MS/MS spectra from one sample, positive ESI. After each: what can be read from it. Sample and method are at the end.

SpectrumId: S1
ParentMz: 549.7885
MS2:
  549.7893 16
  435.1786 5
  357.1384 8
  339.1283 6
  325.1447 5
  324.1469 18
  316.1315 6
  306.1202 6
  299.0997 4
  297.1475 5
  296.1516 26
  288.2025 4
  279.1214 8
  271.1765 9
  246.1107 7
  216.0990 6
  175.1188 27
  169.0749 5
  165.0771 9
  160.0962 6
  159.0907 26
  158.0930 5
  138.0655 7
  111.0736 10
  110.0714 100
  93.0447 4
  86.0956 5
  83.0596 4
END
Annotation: By mass alone: 138.0655 C6H8N3O+, 110.0714 C5H8N3+. Commonly read as 110.0714 (histidine immonium), though other structures fit. Retention 3.7 min.

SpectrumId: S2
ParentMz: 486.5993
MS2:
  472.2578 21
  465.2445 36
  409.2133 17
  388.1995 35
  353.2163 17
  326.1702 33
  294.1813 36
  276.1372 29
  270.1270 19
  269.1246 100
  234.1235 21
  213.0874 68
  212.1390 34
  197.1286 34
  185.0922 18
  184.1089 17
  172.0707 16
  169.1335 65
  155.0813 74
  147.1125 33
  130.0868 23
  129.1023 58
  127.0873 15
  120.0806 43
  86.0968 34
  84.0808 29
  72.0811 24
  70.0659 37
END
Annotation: By mass alone: 169.1335 C9H17N2O+, 155.0813 C7H11N2O2+, 147.1125 C6H15N2O2+, 129.1023 C6H13N2O+, 120.0806 C8H10N+, 86.0968 C5H12N+, 84.0808 C5H10N+, 72.0811 C4H10N+. Commonly read as 120.0806 (phenylalanine immonium), 86.0968 (leucine or isoleucine immonium), 84.0808 (lysine or pipecolate immonium), though other structures fit. Retention 3.9 min.

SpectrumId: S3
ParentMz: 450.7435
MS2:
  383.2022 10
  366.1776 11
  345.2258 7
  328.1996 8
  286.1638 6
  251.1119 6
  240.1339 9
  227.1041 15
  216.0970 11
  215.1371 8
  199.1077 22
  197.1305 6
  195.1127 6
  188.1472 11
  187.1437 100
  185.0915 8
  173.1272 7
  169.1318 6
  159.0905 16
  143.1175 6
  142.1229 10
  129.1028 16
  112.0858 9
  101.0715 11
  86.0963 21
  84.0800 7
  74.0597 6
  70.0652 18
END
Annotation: By mass alone: 143.1175 C7H15N2O+, 142.1229 C8H16NO+, 86.0963 C5H12N+, 74.0597 C3H8NO+, 70.0652 C4H8N+. Commonly read as 86.0963 (leucine or isoleucine immonium), 70.0652 (proline immonium), though other structures fit. Retention 3.5 min.

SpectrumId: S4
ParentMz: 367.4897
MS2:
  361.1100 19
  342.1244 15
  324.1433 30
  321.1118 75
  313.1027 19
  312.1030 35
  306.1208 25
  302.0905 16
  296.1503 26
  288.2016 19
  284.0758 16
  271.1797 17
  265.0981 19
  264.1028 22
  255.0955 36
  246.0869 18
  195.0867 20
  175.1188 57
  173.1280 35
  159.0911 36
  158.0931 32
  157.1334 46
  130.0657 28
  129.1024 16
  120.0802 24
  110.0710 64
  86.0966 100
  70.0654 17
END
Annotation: By mass alone: 159.0911 C10H11N2+, 157.1334 C8H17N2O+, 129.1024 C6H13N2O+, 120.0802 C8H10N+, 110.0710 C5H8N3+, 86.0966 C5H12N+, 70.0654 C4H8N+. Commonly read as 159.0911 (tryptophan immonium), 120.0802 (phenylalanine immonium), 110.0710 (histidine immonium), though other structures fit. Retention 3.6 min.

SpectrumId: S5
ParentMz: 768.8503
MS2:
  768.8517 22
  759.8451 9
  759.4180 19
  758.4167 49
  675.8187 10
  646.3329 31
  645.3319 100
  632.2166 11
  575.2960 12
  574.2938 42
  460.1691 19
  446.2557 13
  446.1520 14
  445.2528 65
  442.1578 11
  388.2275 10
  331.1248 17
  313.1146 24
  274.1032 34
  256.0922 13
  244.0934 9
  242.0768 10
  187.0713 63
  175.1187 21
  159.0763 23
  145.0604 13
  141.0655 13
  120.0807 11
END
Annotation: By mass alone: 159.0763 C6H11N2O3+, 145.0604 C5H9N2O3+, 141.0655 C6H9N2O2+, 120.0807 C8H10N+. Retention 3.7 min.

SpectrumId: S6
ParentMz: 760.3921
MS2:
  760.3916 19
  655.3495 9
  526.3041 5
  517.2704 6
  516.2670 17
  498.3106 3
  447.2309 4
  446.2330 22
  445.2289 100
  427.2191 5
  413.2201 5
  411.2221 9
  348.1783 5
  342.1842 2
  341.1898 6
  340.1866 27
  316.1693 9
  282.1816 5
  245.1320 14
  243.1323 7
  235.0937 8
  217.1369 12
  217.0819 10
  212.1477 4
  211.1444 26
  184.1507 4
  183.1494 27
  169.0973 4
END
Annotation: Likely formula C33H57N7O11S ([M+H]+, ion C33H58N7O11S+). Class: Polypeptides. Estimated probability 0.75. Retention 3.9 min.
Peak formulas, by exact mass: 169.0973 C8H13N2O2+ | 183.1494 C10H19N2O+ | 211.1444 C11H19N2O2+ | 217.0819 C8H13N2O5+ | 217.1369 C10H21N2OS+ | 235.0937 C9H11N6O2+ | 282.1816 C14H24N3O3+ | 427.2191 C19H31N4O7+ | 445.2289 C19H33N4O8+ | 516.2670 C22H38N5O9+ | 760.3916 C33H58N7O11S+ precursor

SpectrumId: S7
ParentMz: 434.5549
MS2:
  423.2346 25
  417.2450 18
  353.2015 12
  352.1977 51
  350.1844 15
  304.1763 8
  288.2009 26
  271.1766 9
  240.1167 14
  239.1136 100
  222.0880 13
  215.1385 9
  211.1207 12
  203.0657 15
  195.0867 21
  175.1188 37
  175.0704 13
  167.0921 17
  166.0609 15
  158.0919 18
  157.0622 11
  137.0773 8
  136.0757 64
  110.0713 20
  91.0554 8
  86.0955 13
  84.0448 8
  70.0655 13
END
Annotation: By mass alone: 158.0919 C6H12N3O2+, 136.0757 C8H10NO+, 110.0713 C5H8N3+, 84.0448 C4H6NO+, 70.0655 C4H8N+. Commonly read as 136.0757 (tyrosine immonium), 110.0713 (histidine immonium), though other structures fit. Retention 3.5 min.

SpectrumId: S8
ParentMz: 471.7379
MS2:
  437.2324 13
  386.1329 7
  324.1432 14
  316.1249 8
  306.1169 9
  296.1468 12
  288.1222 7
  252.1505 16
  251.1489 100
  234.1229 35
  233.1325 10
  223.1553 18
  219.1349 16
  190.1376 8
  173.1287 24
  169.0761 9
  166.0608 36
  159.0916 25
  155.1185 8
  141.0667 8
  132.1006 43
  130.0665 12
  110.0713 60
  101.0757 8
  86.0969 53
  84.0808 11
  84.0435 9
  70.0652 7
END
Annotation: By mass alone: 173.1287 C8H17N2O2+, 159.0916 C10H11N2+, 110.0713 C5H8N3+, 86.0969 C5H12N+, 84.0808 C5H10N+, 70.0652 C4H8N+. Commonly read as 159.0916 (tryptophan immonium), 110.0713 (histidine immonium), 86.0969 (leucine or isoleucine immonium), though other structures fit. Retention 3.9 min.

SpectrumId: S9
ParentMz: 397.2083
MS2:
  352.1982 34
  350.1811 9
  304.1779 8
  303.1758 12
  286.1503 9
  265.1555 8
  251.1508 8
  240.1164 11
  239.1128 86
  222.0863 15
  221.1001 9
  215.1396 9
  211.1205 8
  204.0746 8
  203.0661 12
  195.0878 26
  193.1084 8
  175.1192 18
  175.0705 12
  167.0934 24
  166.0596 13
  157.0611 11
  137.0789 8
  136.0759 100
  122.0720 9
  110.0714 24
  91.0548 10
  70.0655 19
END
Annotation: Best ion formula, uncertain: C18H29N4O6+. This spectrum alone may not be enough to confirm it. Estimated probability 0.50. Retention 3.5 min.
Peak formulas, by exact mass: 70.0655 C4H8N+ | 91.0548 C7H7+ | 110.0714 C5H8N3+ | 122.0720 C6H8N3+ | 136.0759 C8H10NO+ | 157.0611 C6H9N2O3+ | 167.0934 C7H11N4O+ | 175.0705 C6H11N2O4+ | 175.1192 C6H15N4O2+ | 193.1084 C9H13N4O+ | 195.0878 C8H11N4O2+ | 203.0661 C7H11N2O5+ loss of C11H18N2O | 215.1396 C10H19N2O3+ loss of C8H10N2O3 | 222.0863 C10H12N3O3+ loss of C8H17NO3 | 239.1128 C10H15N4O3+ loss of C8H14O3 | 251.1508 C12H19N4O2+ loss of C6H10O4

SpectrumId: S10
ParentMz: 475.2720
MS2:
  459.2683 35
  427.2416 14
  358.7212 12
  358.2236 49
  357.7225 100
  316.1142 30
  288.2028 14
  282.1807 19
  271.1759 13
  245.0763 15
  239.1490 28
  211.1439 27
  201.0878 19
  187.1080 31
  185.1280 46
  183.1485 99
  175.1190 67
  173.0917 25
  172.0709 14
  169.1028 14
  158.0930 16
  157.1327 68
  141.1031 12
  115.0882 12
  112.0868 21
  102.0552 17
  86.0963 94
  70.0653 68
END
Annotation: By mass alone: 173.0917 C7H13N2O3+, 172.0709 C6H10N3O3+, 112.0868 C5H10N3+, 102.0552 C4H8NO2+, 86.0963 C5H12N+, 70.0653 C4H8N+. Commonly read as 86.0963 (leucine or isoleucine immonium), 70.0653 (proline immonium), though other structures fit. Retention 3.7 min.

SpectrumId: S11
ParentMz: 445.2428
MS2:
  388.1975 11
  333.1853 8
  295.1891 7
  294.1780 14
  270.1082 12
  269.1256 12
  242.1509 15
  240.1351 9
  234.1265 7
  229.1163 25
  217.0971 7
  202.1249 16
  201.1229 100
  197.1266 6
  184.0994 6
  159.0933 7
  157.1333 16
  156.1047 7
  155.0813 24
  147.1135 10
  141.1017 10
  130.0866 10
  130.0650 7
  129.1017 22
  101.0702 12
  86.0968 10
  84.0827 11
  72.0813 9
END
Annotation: By mass alone: 157.1333 C8H17N2O+, 155.0813 C7H11N2O2+, 141.1017 C7H13N2O+, 130.0866 C6H12NO2+, 130.0650 C9H8N+, 101.0702 C4H9N2O+, 86.0968 C5H12N+, 72.0813 C4H10N+. Retention 3.8 min.

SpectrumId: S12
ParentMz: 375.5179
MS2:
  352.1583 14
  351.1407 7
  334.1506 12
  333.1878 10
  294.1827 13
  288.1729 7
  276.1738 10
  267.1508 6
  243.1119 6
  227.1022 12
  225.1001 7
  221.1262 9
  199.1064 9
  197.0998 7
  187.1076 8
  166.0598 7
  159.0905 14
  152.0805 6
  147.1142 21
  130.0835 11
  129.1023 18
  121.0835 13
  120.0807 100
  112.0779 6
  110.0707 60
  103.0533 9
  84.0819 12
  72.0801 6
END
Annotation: By mass alone: 129.1023 C6H13N2O+, 120.0807 C8H10N+, 110.0707 C5H8N3+, 72.0801 C4H10N+. Commonly read as 120.0807 (phenylalanine immonium), 110.0707 (histidine immonium), though other structures fit. Retention 3.5 min.

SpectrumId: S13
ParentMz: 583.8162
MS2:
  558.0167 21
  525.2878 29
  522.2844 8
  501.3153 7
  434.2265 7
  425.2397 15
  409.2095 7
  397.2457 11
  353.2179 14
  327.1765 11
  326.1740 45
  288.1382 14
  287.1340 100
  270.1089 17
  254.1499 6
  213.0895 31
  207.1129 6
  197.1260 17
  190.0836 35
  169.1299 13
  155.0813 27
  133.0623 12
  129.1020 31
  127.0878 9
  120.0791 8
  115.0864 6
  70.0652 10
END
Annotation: By mass alone: 155.0813 C7H11N2O2+, 129.1020 C6H13N2O+, 115.0864 C5H11N2O+, 70.0652 C4H8N+. Retention 3.9 min.

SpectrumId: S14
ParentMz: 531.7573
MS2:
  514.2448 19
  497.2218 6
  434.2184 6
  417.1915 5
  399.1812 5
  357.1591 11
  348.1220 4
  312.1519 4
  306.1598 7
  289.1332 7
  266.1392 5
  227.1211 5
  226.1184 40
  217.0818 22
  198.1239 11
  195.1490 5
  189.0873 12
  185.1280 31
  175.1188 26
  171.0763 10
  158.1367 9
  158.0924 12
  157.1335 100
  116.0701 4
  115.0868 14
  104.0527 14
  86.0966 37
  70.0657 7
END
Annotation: By mass alone: 171.0763 C7H11N2O3+, 158.0924 C6H12N3O2+, 157.1335 C8H17N2O+, 115.0868 C5H11N2O+, 86.0966 C5H12N+, 70.0657 C4H8N+. Commonly read as 86.0966 (leucine or isoleucine immonium), though other structures fit. Retention 3.7 min.

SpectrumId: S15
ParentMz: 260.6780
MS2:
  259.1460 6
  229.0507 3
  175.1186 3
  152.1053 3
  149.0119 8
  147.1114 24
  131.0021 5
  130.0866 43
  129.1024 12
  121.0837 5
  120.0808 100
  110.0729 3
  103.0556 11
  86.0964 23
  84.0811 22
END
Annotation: No confident match or formula. Retention 3.6 min.

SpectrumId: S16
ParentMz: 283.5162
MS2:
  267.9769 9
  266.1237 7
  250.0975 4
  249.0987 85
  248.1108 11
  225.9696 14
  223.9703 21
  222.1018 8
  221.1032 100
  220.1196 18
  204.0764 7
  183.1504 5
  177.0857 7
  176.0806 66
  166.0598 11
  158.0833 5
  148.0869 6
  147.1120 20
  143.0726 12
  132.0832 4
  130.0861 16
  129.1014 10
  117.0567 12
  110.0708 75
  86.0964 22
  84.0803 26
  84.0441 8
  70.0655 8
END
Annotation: By mass alone: 70.0655 C4H8N+. Retention 3.5 min.

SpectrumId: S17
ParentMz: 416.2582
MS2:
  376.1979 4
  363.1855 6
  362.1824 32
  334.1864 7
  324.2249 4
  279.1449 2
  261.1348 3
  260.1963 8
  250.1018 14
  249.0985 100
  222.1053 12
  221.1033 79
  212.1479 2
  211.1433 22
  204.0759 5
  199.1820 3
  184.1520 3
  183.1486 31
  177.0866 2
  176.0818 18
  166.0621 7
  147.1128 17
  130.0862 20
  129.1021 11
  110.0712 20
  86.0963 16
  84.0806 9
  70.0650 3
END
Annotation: By mass alone: 147.1128 C6H15N2O2+, 130.0862 C6H12NO2+, 129.1021 C6H13N2O+, 110.0712 C5H8N3+, 86.0963 C5H12N+, 84.0806 C5H10N+. Commonly read as 110.0712 (histidine immonium), 86.0963 (leucine or isoleucine immonium), though other structures fit. Retention 3.9 min.

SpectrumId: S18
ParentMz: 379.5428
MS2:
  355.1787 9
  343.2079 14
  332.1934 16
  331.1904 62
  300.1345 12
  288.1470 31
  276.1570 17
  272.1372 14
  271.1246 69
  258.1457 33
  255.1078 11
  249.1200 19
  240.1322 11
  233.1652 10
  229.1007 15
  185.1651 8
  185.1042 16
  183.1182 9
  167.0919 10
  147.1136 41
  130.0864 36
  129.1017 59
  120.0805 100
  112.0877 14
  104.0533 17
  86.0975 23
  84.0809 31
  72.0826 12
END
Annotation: By mass alone: 130.0864 C6H12NO2+, 129.1017 C6H13N2O+, 120.0805 C8H10N+, 84.0809 C5H10N+. Commonly read as 120.0805 (phenylalanine immonium), 84.0809 (lysine or pipecolate immonium), though other structures fit. Retention 3.8 min.

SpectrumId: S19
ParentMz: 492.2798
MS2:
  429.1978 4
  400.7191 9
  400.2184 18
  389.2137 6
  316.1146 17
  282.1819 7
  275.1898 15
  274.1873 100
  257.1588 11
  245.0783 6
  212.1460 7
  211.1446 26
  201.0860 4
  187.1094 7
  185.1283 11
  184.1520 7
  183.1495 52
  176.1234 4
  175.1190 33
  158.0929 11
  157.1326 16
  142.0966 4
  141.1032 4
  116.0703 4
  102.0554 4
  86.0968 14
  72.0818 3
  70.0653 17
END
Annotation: By mass alone: 86.0968 C5H12N+, 70.0653 C4H8N+. Commonly read as 70.0653 (proline immonium), though other structures fit. Retention 3.6 min.

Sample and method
Organism: Homo sapiens
Acquired on: maXis
Study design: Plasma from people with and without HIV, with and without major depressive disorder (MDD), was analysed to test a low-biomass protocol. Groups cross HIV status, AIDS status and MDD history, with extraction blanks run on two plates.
This injection: aids status: non-AIDS; material: blood plasma; clinical group: HIV+, Never MDD
Project: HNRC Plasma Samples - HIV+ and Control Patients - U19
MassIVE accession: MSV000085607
